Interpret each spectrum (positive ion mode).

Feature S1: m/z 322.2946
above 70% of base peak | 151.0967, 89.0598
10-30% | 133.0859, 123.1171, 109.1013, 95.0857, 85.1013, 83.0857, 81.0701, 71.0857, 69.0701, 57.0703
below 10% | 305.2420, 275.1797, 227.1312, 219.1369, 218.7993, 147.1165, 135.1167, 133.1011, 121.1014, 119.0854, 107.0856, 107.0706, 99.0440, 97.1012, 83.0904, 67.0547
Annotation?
Tentatively 2-[2-(2-undecoxyethoxy)ethoxy]ethanol, CCCCCCCCCCCOCCOCCOCCO or a related isomer (C17H36O4, [M+NH4]+). Class: Organooxygen compounds. Estimated probability 0.69. Retention 282 s.
Possible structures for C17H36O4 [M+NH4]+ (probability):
  69% 2-[2-(2-undecoxyethoxy)ethoxy]ethanol, CCCCCCCCCCCOCCOCCOCCO
  31% something else
Peak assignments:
  151.0967 = C6H15O4+
  147.1165 = C11H15+
  135.1167 = C10H15+
  133.1011 = C10H13+
  123.1171 = C9H15+
  121.1014 = C9H13+
  119.0854 = C9H11+
  109.1013 = C8H13+
  107.0856 = C8H11+
  95.0857 = C7H11+
  85.1013 = C6H13+
  83.0857 = C6H11+
  81.0701 = C6H9+
  71.0857 = C5H11+
  69.0701 = C5H9+
  67.0547 = C5H7+
  57.0703 = C4H9+

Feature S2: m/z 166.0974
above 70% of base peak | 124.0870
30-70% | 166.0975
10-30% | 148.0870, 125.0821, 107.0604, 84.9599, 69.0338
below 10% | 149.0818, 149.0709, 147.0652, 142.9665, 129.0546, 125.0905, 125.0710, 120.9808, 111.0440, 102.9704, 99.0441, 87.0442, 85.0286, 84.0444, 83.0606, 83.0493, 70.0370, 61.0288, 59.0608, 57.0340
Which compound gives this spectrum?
Ion C8H12N3O+, likely [M+H]+ of C8H11N3O; structure open. Estimated probability 0.78. Retention 282 s.
Peak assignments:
  166.0975 = C8H12N3O+ precursor
  149.0709 = C8H9N2O+ (loss of NH3)
  148.0870 = C8H10N3+ (loss of H2O)
  125.0710 = C6H9N2O+ (loss of C2H3N)
  124.0870 = C6H10N3+ (loss of C2H2O)
  107.0604 = C6H7N2+ (loss of C2H5NO)
  84.0444 = C4H6NO+ (loss of C4H6N2)
  83.0606 = C4H7N2+ (loss of C4H5NO)
  83.0493 = C5H7O+ (loss of C3H5N3)
  69.0338 = C4H5O+ (loss of C4H7N3)
  59.0608 = C2H7N2+
  57.0340 = C3H5O+

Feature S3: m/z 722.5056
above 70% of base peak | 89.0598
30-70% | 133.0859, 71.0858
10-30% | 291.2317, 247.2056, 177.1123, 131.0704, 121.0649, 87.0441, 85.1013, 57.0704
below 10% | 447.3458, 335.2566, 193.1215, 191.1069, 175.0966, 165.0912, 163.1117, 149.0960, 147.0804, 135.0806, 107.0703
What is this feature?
Tentatively CCCCCCCCCc1ccc(OCCOCCOCCOCCOCCOCCOCCOCCOCCOCCOCCO)cc1 or a related isomer (C37H68O12, [M+NH4]+). Class: Phenol ethers. Estimated probability 0.53. Retention 283 s.
Possible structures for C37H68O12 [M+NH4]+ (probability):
  37% CCCCCCCCCc1ccc(OCCOCCOCCOCCOCCOCCOCCOCCOCCOCCOCCO)cc1
  11% CCCCCCC(C)(C)c1ccc(OCCOCCOCCOCCOCCOCCOCCOCCOCCOCCOCCO)cc1
  6% CCC(C)CCC(CC)c1ccc(OCCOCCOCCOCCOCCOCCOCCOCCOCCOCCOCCO)cc1
  46% something else
Peak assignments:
  291.2317 = C19H31O2+
  247.2056 = C17H27O+
  177.1123 = C8H17O4+
  175.0966 = C8H15O4+
  165.0912 = C10H13O2+
  149.0960 = C10H13O+
  147.0804 = C10H11O+
  133.0859 = C6H13O3+
  131.0704 = C6H11O3+
  121.0649 = C8H9O+
  89.0598 = C4H9O2+
  87.0441 = C4H7O2+
  85.1013 = C6H13+
  71.0858 = C5H11+
  57.0704 = C4H9+

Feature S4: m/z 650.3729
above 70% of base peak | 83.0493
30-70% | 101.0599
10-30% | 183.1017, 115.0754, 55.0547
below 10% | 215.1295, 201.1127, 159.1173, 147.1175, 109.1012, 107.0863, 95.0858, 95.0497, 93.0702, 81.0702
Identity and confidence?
Ion C31H56NO13+, likely [M+NH4]+ of C31H52O13; structure open. Estimated probability 0.83. Retention 283 s.
Possible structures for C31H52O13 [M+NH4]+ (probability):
  10% COC(=O)C(OC(=O)C(OC(=O)C(OC(=O)C(OC(=O)C(OC(=O)C(O)C(C)C)C(C)C)C(C)C)C(C)C)C(C)C)C(C)C
  90% something else
Peak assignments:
  183.1017 = C10H15O3+
  115.0754 = C6H11O2+
  109.1012 = C8H13+
  101.0599 = C5H9O2+
  83.0493 = C5H7O+
  55.0547 = C4H7+

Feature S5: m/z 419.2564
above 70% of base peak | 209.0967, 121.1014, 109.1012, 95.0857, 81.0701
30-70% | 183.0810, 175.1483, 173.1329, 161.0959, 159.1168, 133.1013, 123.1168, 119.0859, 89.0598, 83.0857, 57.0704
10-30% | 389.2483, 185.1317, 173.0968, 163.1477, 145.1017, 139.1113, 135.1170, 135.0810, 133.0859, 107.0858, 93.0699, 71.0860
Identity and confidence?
Low-mass fragments fit 173.1329 C13H17+, 163.1477 C12H19+, 159.1168 C12H15+, 145.1017 C11H13+, 135.1170 C10H15+, 135.0810 C9H11O+, 133.1013 C10H13+, 123.1168 C9H15+, 121.1014 C9H13+, 119.0859 C9H11+, 109.1012 C8H13+, 107.0858 C8H11+, 95.0857 C7H11+, 93.0699 C7H9+, 89.0598 C4H9O2+, 83.0857 C6H11+, 81.0701 C6H9+, 71.0860 C5H11+, 57.0704 C4H9+. Often a marker: 89.0598 (polyethylene glycol unit); isomers are possible. Formula candidates: C21H40O6P+, score 0.34. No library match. Retention 283 s.

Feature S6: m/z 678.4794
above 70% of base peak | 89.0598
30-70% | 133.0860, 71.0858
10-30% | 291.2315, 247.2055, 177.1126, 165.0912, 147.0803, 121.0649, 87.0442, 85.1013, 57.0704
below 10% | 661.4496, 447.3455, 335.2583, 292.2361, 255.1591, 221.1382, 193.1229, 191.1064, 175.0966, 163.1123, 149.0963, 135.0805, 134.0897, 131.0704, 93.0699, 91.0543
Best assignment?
Tentatively CCCCCCCCCc1ccc(OCCOCCOCCOCCOCCOCCOCCOCCOCCOCCO)cc1 or a related isomer (C35H64O11, [M+NH4]+). Estimated probability 0.52. Retention 283 s.
Possible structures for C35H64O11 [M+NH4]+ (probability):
  18% CCCCCCCCCc1ccc(OCCOCCOCCOCCOCCOCCOCCOCCOCCOCCO)cc1
  14% CCCCCCC(C)(C)c1ccc(OCCOCCOCCOCCOCCOCCOCCOCCOCCOCCO)cc1
  6% CC(C)CC(C)CC(C)c1ccc(OCCOCCOCCOCCOCCOCCOCCOCCOCCOCCO)cc1
  62% something else
Peak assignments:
  335.2583 = C21H35O3+
  291.2315 = C19H31O2+
  247.2055 = C17H27O+
  177.1126 = C8H17O4+
  165.0912 = C10H13O2+
  163.1123 = C11H15O+
  149.0963 = C10H13O+
  147.0803 = C10H11O+
  135.0805 = C9H11O+
  133.0860 = C6H13O3+
  131.0704 = C6H11O3+
  121.0649 = C8H9O+
  89.0598 = C4H9O2+
  87.0442 = C4H7O2+
  85.1013 = C6H13+
  71.0858 = C5H11+
  57.0704 = C4H9+

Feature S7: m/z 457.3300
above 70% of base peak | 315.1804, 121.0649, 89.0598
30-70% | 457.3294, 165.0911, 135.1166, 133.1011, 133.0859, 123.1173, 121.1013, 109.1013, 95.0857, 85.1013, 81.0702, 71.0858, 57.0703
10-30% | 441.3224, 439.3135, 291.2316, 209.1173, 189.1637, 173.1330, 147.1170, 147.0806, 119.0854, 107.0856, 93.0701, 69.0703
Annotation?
Composition C29H45O4+; not identified further. A better scan would help confirm this. Estimated probability 0.92. Retention 285 s.
Peak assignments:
  457.3294 = C29H45O4+ precursor
  291.2316 = C19H31O2+
  209.1173 = C12H17O3+
  189.1637 = C14H21+
  173.1330 = C13H17+
  165.0911 = C10H13O2+
  147.1170 = C11H15+
  147.0806 = C10H11O+
  135.1166 = C10H15+
  133.1011 = C10H13+
  123.1173 = C9H15+
  121.1013 = C9H13+
  121.0649 = C8H9O+
  119.0854 = C9H11+
  109.1013 = C8H13+
  107.0856 = C8H11+
  95.0857 = C7H11+
  93.0701 = C7H9+
  85.1013 = C6H13+
  81.0702 = C6H9+
  71.0858 = C5H11+
  69.0703 = C5H9+
  57.0703 = C4H9+

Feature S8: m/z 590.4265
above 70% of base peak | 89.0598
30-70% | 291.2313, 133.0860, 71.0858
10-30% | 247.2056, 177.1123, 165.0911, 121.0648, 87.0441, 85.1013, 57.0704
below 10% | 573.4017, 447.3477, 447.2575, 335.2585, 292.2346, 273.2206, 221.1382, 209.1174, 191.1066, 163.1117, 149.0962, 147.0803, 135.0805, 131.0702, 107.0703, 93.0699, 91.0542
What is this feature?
Tentatively CCCCCCCCCc1ccc(OCCOCCOCCOCCOCCOCCOCCOCCO)cc1 or a related isomer (C31H56O9, [M+NH4]+). Class: Phenol ethers. Estimated probability 0.52. Retention 285 s.
Possible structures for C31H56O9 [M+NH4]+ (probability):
  30% CCCCCCCCCc1ccc(OCCOCCOCCOCCOCCOCCOCCOCCO)cc1
  20% CCCCCCC(C)(C)c1ccc(OCCOCCOCCOCCOCCOCCOCCOCCO)cc1
  50% something else
Peak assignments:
  573.4017 = C31H57O9+ (loss of NH3)
  447.3477 = C28H47O4+
  447.2575 = C22H39O9+
  291.2313 = C19H31O2+
  247.2056 = C17H27O+
  209.1174 = C12H17O3+
  165.0911 = C10H13O2+
  163.1117 = C11H15O+
  149.0962 = C10H13O+
  147.0803 = C10H11O+
  131.0702 = C6H11O3+
  121.0648 = C8H9O+
  87.0441 = C4H7O2+
  85.1013 = C6H13+
  71.0858 = C5H11+
  57.0704 = C4H9+

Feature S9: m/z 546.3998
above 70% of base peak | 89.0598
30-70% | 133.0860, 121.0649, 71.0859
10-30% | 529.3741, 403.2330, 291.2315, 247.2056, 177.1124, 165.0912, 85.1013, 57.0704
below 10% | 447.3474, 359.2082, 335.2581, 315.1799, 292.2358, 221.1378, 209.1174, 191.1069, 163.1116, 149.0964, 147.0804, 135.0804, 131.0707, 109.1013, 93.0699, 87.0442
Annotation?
Tentatively CCCCCCCCCc1ccc(OCCOCCOCCOCCOCCOCCOCCO)cc1 or a related isomer (C29H52O8, [M+NH4]+). Class: Benzene and substituted derivatives. Estimated probability 0.52. Retention 286 s.
Possible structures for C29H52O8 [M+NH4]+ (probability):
  22% CCCCCCCCCc1ccc(OCCOCCOCCOCCOCCOCCOCCO)cc1
  18% CCCCCCC(C)(C)c1ccc(OCCOCCOCCOCCOCCOCCOCCO)cc1
  60% something else
Peak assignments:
  529.3741 = C29H53O8+ (loss of NH3)
  403.2330 = C20H35O8+
  291.2315 = C19H31O2+
  247.2056 = C17H27O+
  209.1174 = C12H17O3+
  165.0912 = C10H13O2+
  163.1116 = C11H15O+
  149.0964 = C10H13O+
  147.0804 = C10H11O+
  121.0649 = C8H9O+
  87.0442 = C4H7O2+
  85.1013 = C6H13+
  71.0859 = C5H11+
  57.0704 = C4H9+

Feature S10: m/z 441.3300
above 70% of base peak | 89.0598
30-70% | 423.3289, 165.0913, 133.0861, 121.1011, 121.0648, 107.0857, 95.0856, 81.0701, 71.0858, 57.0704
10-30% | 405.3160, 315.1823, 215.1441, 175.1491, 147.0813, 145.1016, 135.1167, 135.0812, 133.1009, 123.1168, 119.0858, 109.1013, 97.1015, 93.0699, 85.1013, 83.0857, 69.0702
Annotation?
Low-mass fragments fit 145.1016 C11H13+, 135.1167 C10H15+, 135.0812 C9H11O+, 133.1009 C10H13+, 123.1168 C9H15+, 121.1011 C9H13+, 119.0858 C9H11+, 109.1013 C8H13+, 107.0857 C8H11+, 97.1015 C7H13+, 95.0856 C7H11+, 93.0699 C7H9+, 89.0598 C4H9O2+, 85.1013 C6H13+, 83.0857 C6H11+, 81.0701 C6H9+, 71.0858 C5H11+, 69.0702 C5H9+, 57.0704 C4H9+. Often a marker: 89.0598 (polyethylene glycol unit); isomers are possible. Formula candidates: C24H45N2O5+, score 0.13. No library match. Retention 287 s.

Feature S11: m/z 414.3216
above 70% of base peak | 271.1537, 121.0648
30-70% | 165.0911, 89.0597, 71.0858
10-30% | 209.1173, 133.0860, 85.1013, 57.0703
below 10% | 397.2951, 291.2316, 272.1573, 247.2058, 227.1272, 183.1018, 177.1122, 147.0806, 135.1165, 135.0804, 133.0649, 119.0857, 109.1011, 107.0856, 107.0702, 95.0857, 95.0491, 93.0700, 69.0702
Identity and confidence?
Tentatively nonoxynol 4, CCCCCCCCCc1ccc(OCCOCCOCCOCCO)cc1 or a related isomer (C23H40O5, [M+NH4]+). Estimated probability 0.51. Retention 288 s.
Possible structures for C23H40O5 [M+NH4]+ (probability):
  30% CCCCCCC(C)(C)c1ccc(OCCOCCOCCOCCO)cc1
  19% nonoxynol 4, CCCCCCCCCc1ccc(OCCOCCOCCOCCO)cc1
  51% something else
Peak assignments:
  397.2951 = C23H41O5+ (loss of NH3)
  271.1537 = C14H23O5+
  209.1173 = C12H17O3+
  183.1018 = C10H15O3+
  165.0911 = C10H13O2+
  147.0806 = C10H11O+
  121.0648 = C8H9O+
  119.0857 = C9H11+
  93.0700 = C7H9+
  85.1013 = C6H13+
  71.0858 = C5H11+
  57.0703 = C4H9+

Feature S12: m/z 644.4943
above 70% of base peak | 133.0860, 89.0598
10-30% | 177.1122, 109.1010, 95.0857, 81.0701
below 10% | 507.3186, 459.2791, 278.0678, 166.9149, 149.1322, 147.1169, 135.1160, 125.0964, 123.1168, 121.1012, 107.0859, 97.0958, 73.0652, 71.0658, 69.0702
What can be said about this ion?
Ion C32H70NO11+, likely [M+NH4]+ of C32H66O11; structure open. Estimated probability 0.75. Retention 289 s.
Possible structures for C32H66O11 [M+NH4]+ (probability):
  49% CCCCCCCCCCCCOCCOCCOCCOCCOCCOCCOCCOCCOCCOCCO
  51% something else
Peak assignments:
  459.2791 = C20H43O11+
  177.1122 = C8H17O4+
  149.1322 = C11H17+
  147.1169 = C11H15+
  135.1160 = C10H15+
  133.0860 = C6H13O3+
  125.0964 = C8H13O+
  123.1168 = C9H15+
  121.1012 = C9H13+
  109.1010 = C8H13+
  107.0859 = C8H11+
  95.0857 = C7H11+
  89.0598 = C4H9O2+
  81.0701 = C6H9+
  73.0652 = C4H9O+
  69.0702 = C5H9+

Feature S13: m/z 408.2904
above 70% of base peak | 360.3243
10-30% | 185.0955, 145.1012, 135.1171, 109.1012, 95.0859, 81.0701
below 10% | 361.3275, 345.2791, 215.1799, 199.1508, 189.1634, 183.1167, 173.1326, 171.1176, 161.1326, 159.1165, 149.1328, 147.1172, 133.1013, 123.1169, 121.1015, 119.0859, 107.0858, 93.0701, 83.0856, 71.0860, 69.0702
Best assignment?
Low-mass fragments fit 159.1165 C12H15+, 147.1172 C11H15+, 145.1012 C11H13+, 135.1171 C10H15+, 133.1013 C10H13+, 119.0859 C9H11+, 109.1012 C8H13+, 107.0858 C8H11+, 95.0859 C7H11+, 81.0701 C6H9+. Formula: undetermined. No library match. Retention 289 s.

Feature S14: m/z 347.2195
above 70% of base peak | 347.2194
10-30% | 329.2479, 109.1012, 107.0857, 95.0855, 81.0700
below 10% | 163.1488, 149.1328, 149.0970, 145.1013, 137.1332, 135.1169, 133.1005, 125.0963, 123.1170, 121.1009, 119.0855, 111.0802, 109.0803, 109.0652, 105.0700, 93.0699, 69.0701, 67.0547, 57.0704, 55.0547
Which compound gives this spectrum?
Ion C19H32NaO4+, likely [M+Na]+ of C19H32O4; structure open. Estimated probability 0.78. Retention 289 s.
Peak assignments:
  347.2194 = C19H32NaO4+ precursor
  163.1488 = C12H19+
  149.1328 = C11H17+
  149.0970 = C10H13O+
  145.1013 = C11H13+
  137.1332 = C10H17+
  135.1169 = C10H15+
  133.1005 = C10H13+
  125.0963 = C8H13O+
  123.1170 = C9H15+
  121.1009 = C9H13+
  119.0855 = C9H11+
  111.0802 = C7H11O+
  109.1012 = C8H13+
  109.0652 = C7H9O+
  107.0857 = C8H11+
  105.0700 = C8H9+
  95.0855 = C7H11+
  93.0699 = C7H9+
  81.0700 = C6H9+
  69.0701 = C5H9+
  67.0547 = C5H7+
  57.0704 = C4H9+
  55.0547 = C4H7+

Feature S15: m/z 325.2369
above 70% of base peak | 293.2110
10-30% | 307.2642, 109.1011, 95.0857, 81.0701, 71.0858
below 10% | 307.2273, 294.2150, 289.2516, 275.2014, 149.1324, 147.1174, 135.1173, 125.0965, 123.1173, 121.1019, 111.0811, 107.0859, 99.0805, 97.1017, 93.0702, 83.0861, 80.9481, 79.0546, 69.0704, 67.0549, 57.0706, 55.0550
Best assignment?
Tentatively the lipid FA 18:3;O2 methyl ester (C19H32O4, [M+H]+). Estimated probability 0.62. Retention 289 s.
Peak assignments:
  307.2273 = C19H31O3+ (loss of H2O)
  293.2110 = C18H29O3+ (loss of CH4O)
  123.1173 = C9H15+
  121.1019 = C9H13+
  109.1011 = C8H13+
  107.0859 = C8H11+
  99.0805 = C6H11O+
  97.1017 = C7H13+
  95.0857 = C7H11+
  83.0861 = C6H11+
  81.0701 = C6H9+
  71.0858 = C5H11+
  69.0704 = C5H9+
  67.0549 = C5H7+
  57.0706 = C4H9+

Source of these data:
Source given for the study: environmental samples
Instrument: Q Exactive
Preparation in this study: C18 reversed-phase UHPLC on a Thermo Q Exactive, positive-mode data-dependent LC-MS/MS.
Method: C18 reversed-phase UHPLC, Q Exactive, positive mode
Data set: EMP 500 Metabolomics
